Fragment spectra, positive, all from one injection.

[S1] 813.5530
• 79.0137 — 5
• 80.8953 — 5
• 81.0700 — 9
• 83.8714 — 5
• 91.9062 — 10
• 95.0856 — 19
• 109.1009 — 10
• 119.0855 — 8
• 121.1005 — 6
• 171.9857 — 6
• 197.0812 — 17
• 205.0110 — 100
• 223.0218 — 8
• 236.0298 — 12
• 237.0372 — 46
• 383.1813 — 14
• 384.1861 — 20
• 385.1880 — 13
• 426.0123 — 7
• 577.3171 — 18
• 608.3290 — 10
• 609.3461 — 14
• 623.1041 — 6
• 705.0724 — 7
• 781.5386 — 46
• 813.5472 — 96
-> Small ions: 119.0855 C9H11+, 109.1009 C8H13+, 95.0856 C7H11+, 81.0700 C6H9+. No formula scored well. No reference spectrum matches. Observed at 771 s.

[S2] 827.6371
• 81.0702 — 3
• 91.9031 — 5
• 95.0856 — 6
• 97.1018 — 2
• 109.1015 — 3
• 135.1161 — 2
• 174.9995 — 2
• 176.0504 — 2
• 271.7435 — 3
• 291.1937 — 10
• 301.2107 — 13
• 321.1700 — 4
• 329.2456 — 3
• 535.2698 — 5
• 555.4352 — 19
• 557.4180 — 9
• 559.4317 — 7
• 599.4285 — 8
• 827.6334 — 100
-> Small ions: 109.1015 C8H13+, 97.1018 C7H13+, 95.0856 C7H11+, 81.0702 C6H9+. No formula scored well. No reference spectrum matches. Observed at 771 s.

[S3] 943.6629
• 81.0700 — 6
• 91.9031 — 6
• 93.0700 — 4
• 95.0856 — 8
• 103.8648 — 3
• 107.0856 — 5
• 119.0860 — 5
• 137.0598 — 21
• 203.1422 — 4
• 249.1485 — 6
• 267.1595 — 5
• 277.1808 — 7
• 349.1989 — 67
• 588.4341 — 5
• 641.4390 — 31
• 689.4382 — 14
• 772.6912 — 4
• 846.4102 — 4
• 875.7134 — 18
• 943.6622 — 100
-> Small ions: 119.0860 C9H11+, 107.0856 C8H11+, 95.0856 C7H11+, 93.0700 C7H9+, 81.0700 C6H9+. No formula scored well. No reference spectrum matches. Observed at 785 s.

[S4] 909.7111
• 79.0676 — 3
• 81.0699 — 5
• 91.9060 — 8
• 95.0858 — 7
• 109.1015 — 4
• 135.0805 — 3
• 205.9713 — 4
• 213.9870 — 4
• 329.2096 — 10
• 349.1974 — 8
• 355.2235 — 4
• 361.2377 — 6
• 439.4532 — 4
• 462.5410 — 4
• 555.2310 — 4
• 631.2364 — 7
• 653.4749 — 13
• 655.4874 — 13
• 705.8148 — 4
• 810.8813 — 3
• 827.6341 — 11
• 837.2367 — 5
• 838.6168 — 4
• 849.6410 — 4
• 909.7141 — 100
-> Small ions: 135.0805 C9H11O+, 109.1015 C8H13+, 95.0858 C7H11+, 81.0699 C6H9+. No formula scored well. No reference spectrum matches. Observed at 771 s.

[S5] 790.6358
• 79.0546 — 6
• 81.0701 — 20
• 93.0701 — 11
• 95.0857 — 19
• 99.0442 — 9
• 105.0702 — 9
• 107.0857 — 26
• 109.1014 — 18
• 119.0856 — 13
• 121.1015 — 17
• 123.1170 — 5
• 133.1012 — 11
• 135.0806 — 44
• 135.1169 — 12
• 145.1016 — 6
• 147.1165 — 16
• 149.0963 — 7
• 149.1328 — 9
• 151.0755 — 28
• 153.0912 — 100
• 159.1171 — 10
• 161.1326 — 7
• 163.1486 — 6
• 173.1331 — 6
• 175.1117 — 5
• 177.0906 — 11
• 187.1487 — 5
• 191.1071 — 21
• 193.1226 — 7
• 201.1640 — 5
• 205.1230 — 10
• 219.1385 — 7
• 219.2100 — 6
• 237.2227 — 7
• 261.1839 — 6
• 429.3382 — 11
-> Small ions: 173.1331 C13H17+, 163.1486 C12H19+, 161.1326 C12H17+, 159.1171 C12H15+, 149.1328 C11H17+, 149.0963 C10H13O+, 147.1165 C11H15+, 145.1016 C11H13+, 135.1169 C10H15+, 135.0806 C9H11O+, 133.1012 C10H13+, 123.1170 C9H15+, 119.0856 C9H11+, 109.1014 C8H13+, 107.0857 C8H11+, 105.0702 C8H9+, 99.0442 C5H7O2+, 95.0857 C7H11+, 93.0701 C7H9+, 81.0701 C6H9+, 79.0546 C6H7+. No formula scored well. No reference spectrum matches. Observed at 769 s.

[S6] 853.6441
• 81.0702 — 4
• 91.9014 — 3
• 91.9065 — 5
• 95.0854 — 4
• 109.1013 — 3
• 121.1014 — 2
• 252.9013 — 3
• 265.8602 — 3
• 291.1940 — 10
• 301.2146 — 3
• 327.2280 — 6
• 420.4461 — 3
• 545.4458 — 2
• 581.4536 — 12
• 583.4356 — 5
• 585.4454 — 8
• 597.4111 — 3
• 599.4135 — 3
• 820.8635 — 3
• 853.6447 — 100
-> Ion formula probably C48H90N2O8P+. Observed at 770 s.

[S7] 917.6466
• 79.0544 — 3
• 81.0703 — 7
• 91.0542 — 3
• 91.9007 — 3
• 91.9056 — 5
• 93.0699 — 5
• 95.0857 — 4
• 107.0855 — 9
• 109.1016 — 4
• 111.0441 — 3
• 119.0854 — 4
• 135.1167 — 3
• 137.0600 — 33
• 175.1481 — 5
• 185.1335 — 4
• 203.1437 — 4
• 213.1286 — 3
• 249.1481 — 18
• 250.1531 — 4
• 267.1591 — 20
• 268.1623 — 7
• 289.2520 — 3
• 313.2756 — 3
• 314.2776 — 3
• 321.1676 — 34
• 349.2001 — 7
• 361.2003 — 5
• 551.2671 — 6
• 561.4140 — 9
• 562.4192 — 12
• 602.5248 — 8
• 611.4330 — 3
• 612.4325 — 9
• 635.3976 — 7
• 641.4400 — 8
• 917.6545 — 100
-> Small ions: 137.0600 C8H9O2+, 135.1167 C10H15+, 119.0854 C9H11+, 111.0441 C6H7O2+, 109.1016 C8H13+, 107.0855 C8H11+, 95.0857 C7H11+, 93.0699 C7H9+, 91.0542 C7H7+, 81.0703 C6H9+, 79.0544 C6H7+. No formula scored well. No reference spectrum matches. Observed at 784 s.

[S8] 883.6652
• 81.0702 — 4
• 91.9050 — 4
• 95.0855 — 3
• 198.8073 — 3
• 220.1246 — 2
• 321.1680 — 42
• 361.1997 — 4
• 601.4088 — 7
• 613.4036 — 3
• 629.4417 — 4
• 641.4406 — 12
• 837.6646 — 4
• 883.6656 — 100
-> Small ions: 95.0855 C7H11+, 81.0702 C6H9+. No formula scored well. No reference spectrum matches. Observed at 785 s.

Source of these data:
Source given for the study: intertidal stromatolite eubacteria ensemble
Acquired on: Q Exactive
Preparation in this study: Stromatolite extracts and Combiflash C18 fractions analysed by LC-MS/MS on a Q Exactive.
Setting: intertidal pool
Project: South African Stromatolites 03/18 Scoenmakerskop
